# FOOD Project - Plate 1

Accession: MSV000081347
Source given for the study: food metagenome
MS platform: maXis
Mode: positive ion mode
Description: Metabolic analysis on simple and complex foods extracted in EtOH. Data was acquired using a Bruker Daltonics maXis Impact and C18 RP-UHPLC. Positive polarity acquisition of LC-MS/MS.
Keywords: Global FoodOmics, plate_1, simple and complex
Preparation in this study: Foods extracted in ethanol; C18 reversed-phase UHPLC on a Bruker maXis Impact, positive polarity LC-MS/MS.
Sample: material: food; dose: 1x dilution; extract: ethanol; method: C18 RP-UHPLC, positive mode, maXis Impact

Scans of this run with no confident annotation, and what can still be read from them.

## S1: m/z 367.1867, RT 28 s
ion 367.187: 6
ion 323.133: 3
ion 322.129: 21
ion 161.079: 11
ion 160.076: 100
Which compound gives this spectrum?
[M+H]+ of C18H26N2O6; a weak lead is CN(C)CCc1c[nH]c2ccc(OC3OC(CO)C(O)C(O)C3O)cc12 or something close to it.
Fragment ions: 160.076 = C10H10NO+; 322.129 = C16H20NO6+; 367.187 = precursor
Ranked candidates for C18H26N2O6 [M+H]+: CN(C)CCc1c[nH]c2ccc(OC3OC(CO)C(O)C(O)C3O)cc12: 0.54; CN(C)CCc1c[nH]c2cc(OC3OC(CO)C(O)C(O)C3O)ccc12: 0.18; not listed: 0.28

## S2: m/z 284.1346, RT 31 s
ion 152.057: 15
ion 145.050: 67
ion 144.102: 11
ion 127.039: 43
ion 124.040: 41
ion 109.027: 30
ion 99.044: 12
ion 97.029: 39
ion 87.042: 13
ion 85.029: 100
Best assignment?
Not annotated.

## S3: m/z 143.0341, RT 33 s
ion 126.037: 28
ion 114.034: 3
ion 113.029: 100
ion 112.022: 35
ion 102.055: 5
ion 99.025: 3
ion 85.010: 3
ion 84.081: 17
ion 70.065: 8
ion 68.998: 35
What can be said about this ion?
No confident match or formula.

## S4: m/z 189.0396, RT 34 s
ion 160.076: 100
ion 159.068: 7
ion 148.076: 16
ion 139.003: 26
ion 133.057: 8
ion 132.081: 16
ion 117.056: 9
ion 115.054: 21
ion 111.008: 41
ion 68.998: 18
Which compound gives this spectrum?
The ion is C7H9O6+. A better scan would help confirm this. Some main peaks are unassigned, so the spectrum may be mixed.

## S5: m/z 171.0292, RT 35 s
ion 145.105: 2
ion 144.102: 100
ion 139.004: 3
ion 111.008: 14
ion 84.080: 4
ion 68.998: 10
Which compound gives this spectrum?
The ion is C7H7O5+. Another ion of the same compound would help confirm this. Some main peaks are unassigned, so the spectrum may be mixed.

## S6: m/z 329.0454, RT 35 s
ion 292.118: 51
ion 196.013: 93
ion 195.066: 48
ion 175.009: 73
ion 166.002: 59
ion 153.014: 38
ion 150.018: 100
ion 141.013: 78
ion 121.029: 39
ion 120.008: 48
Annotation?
Neutral losses: C6H8O6 to 153.014.

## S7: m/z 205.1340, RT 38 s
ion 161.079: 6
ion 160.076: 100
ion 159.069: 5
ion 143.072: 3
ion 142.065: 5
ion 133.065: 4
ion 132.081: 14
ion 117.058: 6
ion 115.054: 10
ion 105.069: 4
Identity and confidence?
[M+H]+ of C12H16N2O; a weak lead is Bufotenine, CN(C)CCc1c[nH]c2ccc(O)cc12 or something close to it. Class: Indoles and derivatives.
Fragment ions: 115.054 = C9H7+; 132.081 = C9H10N+; 142.065 = C10H8N+; 160.076 = C10H10NO+
Ranked candidates for C12H16N2O [M+H]+: Psilocin, CN(C)CCc1c[nH]c2cccc(O)c12: 0.18; Bufotenine, CN(C)CCc1c[nH]c2ccc(O)cc12: 0.08; not listed: 0.74

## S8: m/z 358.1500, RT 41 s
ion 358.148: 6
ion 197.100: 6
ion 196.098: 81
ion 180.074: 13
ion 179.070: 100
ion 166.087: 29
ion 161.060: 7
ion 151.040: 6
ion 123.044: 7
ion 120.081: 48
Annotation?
Tentative composition C16H24NO8+.
Fragment ions: 120.081 = C8H10N+; 123.044 = C7H7O2+; 151.040 = C8H7O3+; 161.060 = C10H9O2+; 166.087 = C9H12NO2+; 179.070 = C10H11O3+; 196.098 = C10H14NO3+; 358.148 = precursor

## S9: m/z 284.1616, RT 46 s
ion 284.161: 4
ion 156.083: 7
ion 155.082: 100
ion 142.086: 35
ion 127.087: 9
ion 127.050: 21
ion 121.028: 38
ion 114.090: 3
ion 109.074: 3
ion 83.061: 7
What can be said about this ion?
By mass alone: 127.050 C5H7N2O2+, 83.061 C4H7N2+. Ranked ion formulas (unconfirmed): C13H22N3O4+ 0.47.

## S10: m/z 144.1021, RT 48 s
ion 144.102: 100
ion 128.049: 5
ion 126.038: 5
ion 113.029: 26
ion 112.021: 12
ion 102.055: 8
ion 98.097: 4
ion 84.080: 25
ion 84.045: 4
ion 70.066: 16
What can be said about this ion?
The ion is C7H14NO2+. A better scan would help confirm this.
Fragment ions: 70.066 = C4H8N+; 84.045 = C4H6NO+; 84.080 = C5H10N+; 98.097 = C6H12N+; 102.055 = C4H8NO2+; 144.102 = precursor

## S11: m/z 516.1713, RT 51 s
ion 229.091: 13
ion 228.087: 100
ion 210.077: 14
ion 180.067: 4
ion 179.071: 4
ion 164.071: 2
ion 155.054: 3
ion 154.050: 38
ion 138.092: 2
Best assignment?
Ranked ion formulas (unconfirmed): C20H29F3NO11+ 0.72; C26H30NO8S+ 0.21. If right, neutral C20H25F3O11, [M+NH4]+. If C20H29F3NO11+: peaks explained: 228.087 C10H14NO5+, 210.077 C10H12NO4+, 179.071 C10H11O3+, 154.050 C7H8NO3+.

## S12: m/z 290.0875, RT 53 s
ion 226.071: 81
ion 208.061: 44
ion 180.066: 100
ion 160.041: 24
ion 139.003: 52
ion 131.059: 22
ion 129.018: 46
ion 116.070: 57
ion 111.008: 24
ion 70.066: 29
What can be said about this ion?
Tentative composition C11H16NO8+. Class: Carboxylic acids and derivatives.
Fragment ions: 70.066 = C4H8N+; 111.008 = C5H3O3+; 116.070 = C5H10NO2+; 129.018 = C5H5O4+; 160.041 = C9H6NO2+; 180.066 = C9H10NO3+; 208.061 = C10H10NO4+; 226.071 = C10H12NO5+

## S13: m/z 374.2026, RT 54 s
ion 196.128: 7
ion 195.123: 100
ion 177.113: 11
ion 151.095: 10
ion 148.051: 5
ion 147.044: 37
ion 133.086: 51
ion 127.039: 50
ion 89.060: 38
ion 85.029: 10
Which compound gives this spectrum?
[M+NH4]+ of C14H28O10; a weak lead is OCCOCCOCCOCCOC1OC(CO)C(O)C(O)C1O or something close to it. Class: Organooxygen compounds.
Fragment ions: 85.029 = C4H5O2+; 89.060 = C4H9O2+; 127.039 = C6H7O3+; 133.086 = C6H13O3+; 147.044 = C9H7O2+; 177.113 = C8H17O4+; 195.123 = C8H19O5+
Ranked candidates for C14H28O10 [M+NH4]+: OCCOCCOCCOCCOC1OC(CO)C(O)C(O)C1O: 0.65; not listed: 0.35

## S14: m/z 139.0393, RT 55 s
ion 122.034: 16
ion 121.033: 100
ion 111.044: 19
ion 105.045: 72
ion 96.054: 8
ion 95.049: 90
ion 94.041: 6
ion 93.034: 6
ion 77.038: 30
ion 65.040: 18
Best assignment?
C7H7O3+; most likely C7H6O3 as [M+H]+. No structure assigned. Some main peaks are unassigned, so the spectrum may be mixed.

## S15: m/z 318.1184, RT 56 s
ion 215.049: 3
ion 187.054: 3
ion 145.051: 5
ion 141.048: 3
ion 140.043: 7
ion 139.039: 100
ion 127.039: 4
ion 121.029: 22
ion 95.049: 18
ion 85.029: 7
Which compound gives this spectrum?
[M+NH4]+ of C13H16O8; a weak lead is Benzoic acid + 1O, O-Hex, O=C(O)c1ccc(OC2OC(CO)C(O)C(O)C2O)cc1 or something close to it. Class: Organooxygen compounds.
Fragment ions: 85.029 = C4H5O2+; 95.049 = C6H7O+; 121.029 = C7H5O2+; 127.039 = C6H7O3+; 139.039 = C7H7O3+; 145.051 = C6H9O4+
Ranked candidates for C13H16O8 [M+NH4]+: Benzoic acid + 1O, O-Hex, O=C(O)c1ccc(OC2OC(CO)C(O)C(O)C2O)cc1: 0.14; glucosyl salicylate, O=C(OC1OC(CO)C(O)C(O)C1O)c1ccccc1O: 0.04; 1-(4-Hydroxybenzoyl)glucose, O=C(OC1OC(CO)C(O)C(O)C1O)c1ccc(O)cc1: 0.04; not listed: 0.78

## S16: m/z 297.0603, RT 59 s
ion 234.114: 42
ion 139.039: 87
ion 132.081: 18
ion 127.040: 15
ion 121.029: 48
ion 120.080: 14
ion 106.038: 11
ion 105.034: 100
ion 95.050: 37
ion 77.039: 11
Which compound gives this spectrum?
Neutral losses: C6H8O6 to 121.029. By mass alone: 77.039 C6H5+.

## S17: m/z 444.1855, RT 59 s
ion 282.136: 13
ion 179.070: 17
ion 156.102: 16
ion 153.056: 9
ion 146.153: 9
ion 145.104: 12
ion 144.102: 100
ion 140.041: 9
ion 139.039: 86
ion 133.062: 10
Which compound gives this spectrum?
By mass alone: 153.056 C8H9O3+.

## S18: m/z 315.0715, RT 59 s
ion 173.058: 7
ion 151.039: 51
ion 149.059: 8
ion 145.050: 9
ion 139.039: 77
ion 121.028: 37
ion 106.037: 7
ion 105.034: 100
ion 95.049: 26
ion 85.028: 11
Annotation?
C13H15O9+; most likely C13H14O9 as [M+H]+. No structure assigned.
Fragment ions: 85.028 = C4H5O2+; 95.049 = C6H7O+; 105.034 = C7H5O+; 121.028 = C7H5O2+; 139.039 = C7H7O3+; 145.050 = C6H9O4+; 151.039 = C8H7O3+

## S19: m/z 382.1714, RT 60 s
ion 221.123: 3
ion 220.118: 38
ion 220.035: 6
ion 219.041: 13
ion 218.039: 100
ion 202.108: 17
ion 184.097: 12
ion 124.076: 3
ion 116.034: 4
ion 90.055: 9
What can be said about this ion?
The ion is C15H28NO10+. Some main peaks are unassigned, so the spectrum may be mixed.

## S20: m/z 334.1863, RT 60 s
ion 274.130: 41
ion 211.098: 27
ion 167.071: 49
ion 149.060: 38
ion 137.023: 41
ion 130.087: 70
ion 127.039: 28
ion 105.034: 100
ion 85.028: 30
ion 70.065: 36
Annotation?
By mass alone: 70.065 C4H8N+. Ranked ion formulas (unconfirmed): C15H28NO7+ 0.43.

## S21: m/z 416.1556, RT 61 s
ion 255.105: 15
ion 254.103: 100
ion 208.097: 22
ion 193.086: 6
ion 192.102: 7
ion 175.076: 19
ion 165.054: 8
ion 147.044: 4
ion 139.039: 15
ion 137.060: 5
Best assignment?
Neutral losses: C6H10O5 to 254.103. Ranked ion formulas (unconfirmed): C22H26NO5S+ 0.25.

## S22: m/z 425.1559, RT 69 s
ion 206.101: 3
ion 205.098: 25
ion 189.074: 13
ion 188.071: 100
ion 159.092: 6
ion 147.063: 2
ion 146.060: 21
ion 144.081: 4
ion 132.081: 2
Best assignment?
By mass alone: 159.092 C10H11N2+. Ranked ion formulas (unconfirmed): C23H25N2O4S+ 0.09.

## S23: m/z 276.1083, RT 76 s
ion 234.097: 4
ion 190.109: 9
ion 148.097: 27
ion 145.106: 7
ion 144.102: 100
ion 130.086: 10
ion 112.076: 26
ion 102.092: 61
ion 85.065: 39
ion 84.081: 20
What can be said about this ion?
C11H18NO7+; most likely C11H17NO7 as [M+H]+. No structure assigned. Class: Carboxylic acids and derivatives.
Fragment ions: 84.081 = C5H10N+; 85.065 = C5H9O+; 102.092 = C5H12NO+; 112.076 = C6H10NO+; 130.086 = C6H12NO2+; 144.102 = C7H14NO2+; 148.097 = C6H14NO3+; 190.109 = C8H16NO4+

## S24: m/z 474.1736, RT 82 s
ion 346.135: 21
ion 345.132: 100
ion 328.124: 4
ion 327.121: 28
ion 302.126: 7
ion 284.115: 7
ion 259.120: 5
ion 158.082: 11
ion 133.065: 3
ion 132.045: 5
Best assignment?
[M+H]+ of C20H23N7O7; probably Folinic acid, Nc1nc(=O)c2c([nH]1)NCC(CNc1ccc(C(=O)NC(CCC(=O)O)C(=O)O)cc1)N2C=O or a near isomer. Class: Carboxylic acids and derivatives.
Fragment ions: 132.045 = C8H6NO+; 158.082 = C7H12NO3+; 345.132 = C15H17N6O4+
Ranked candidates for C20H23N7O7 [M+H]+: Folinic acid, Nc1nc(=O)c2c([nH]1)NCC(CNc1ccc(C(=O)NC(CCC(=O)O)C(=O)O)cc1)N2C=O: 0.37; CN1C(=O)c2nc(N)nc(=O)n2CC1CNc1ccc(C(=O)NC(CCC(=O)O)C(=O)O)cc1: 0.05; 10-Formyltetrahydrofolate, Nc1nc2c(c(=O)[nH]1)NC(CN(C=O)c1ccc(C(=O)NC(CCC(=O)O)C(=O)O)cc1)CN2: 0.03; not listed: 0.55

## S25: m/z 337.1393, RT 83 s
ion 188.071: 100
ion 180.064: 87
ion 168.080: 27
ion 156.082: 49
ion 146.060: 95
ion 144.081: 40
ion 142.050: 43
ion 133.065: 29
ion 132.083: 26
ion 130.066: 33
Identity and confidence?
By mass alone: 156.082 C11H10N+, 144.081 C10H10N+, 142.050 C6H8NO3+, 130.066 C9H8N+. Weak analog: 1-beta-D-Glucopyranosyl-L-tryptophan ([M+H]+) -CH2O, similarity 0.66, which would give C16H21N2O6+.

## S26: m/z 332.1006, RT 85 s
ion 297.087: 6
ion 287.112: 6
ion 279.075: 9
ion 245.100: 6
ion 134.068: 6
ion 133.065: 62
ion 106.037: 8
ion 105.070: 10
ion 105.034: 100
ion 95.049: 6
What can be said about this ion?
By mass alone: 105.070 C8H9+.

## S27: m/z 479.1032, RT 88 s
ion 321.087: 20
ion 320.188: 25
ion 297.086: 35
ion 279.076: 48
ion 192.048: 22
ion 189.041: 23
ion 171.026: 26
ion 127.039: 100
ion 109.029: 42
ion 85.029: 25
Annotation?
Tentative composition C18H23O15+. Another ion of the same compound would help confirm this.
Fragment ions: 85.029 = C4H5O2+; 109.029 = C6H5O2+; 127.039 = C6H7O3+; 189.041 = C7H9O6+

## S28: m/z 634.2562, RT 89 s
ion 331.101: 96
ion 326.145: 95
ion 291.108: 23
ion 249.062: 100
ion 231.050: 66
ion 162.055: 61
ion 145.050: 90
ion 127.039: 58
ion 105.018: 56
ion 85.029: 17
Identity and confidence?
C24H44NO18+; most likely C12H20O9 as [2M+NH4]+. No structure assigned. Another ion of the same compound would help confirm this.
Fragment ions: 85.029 = C4H5O2+; 105.018 = C3H5O4+; 127.039 = C6H7O3+; 145.050 = C6H9O4+; 162.055 = C9H8NO2+; 231.050 = C9H11O7+; 249.062 = C9H13O8+; 291.108 = C12H19O8+; 326.145 = C12H24NO9+

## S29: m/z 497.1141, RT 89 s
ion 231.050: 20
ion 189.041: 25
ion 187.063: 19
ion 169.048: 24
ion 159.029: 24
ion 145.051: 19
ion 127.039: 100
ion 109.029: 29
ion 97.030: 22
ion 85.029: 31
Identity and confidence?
Tentative composition C18H25O16+.
Fragment ions: 85.029 = C4H5O2+; 97.030 = C5H5O2+; 109.029 = C6H5O2+; 127.039 = C6H7O3+; 145.051 = C6H9O4+; 159.029 = C6H7O5+; 189.041 = C7H9O6+; 231.050 = C9H11O7+

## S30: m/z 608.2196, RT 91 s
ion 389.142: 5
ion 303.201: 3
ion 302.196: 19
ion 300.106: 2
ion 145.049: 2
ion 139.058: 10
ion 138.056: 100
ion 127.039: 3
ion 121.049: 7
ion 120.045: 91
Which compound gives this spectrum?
Tentative composition C25H38NO16+.
Fragment ions: 120.045 = C7H6NO+; 138.056 = C7H8NO2+; 302.196 = C15H28NO5+

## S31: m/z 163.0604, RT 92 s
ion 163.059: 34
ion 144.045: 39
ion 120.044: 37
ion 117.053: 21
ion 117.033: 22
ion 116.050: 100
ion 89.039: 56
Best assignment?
By mass alone: 89.039 C7H5+.

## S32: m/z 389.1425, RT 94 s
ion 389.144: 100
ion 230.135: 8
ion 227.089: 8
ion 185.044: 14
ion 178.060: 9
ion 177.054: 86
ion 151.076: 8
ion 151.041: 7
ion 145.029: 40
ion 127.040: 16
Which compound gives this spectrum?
C15H26NaO10+; most likely C15H26O10 as [M+Na]+. No structure assigned.
Fragment ions: 127.040 = C6H7O3+; 145.029 = C9H5O2+; 151.076 = C9H11O2+; 177.054 = C10H9O3+; 185.044 = C8H9O5+; 227.089 = C9H16NaO5+; 389.144 = precursor

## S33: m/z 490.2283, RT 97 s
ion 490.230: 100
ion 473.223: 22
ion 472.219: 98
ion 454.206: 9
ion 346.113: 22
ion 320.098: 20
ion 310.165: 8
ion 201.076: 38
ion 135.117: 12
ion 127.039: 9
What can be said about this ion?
Neutral losses: H2O to 472.219. Ranked ion formulas (unconfirmed): C26H36NO6S+ 0.66. If C26H36NO6S+: assigned ions: 472.219 C26H34NO5S+, 454.206 C26H32NO4S+, 346.113 C18H20NO4S+, 320.098 C16H18NO4S+, 201.076 C9H13O5+, 135.117 C10H15+, 127.039 C6H7O3+.

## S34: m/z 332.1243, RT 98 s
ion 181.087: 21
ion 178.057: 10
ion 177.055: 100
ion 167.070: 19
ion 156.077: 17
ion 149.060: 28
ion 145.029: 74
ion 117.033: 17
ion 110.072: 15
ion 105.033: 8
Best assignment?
C16H18N3O5+; most likely C16H17N3O5 as [M+H]+. No structure assigned.
Fragment ions: 110.072 = C5H8N3+; 117.033 = C8H5O+; 145.029 = C9H5O2+; 149.060 = C9H9O2+; 156.077 = C6H10N3O2+; 167.070 = C9H11O3+; 177.055 = C10H9O3+; 181.087 = C10H13O3+
Ranked candidates for C16H17N3O5 [M+H]+: COc1cc(C=CC(=O)NC(Cc2cnc[nH]2)C(=O)O)ccc1O (in silico): 0.18; not listed: 0.82
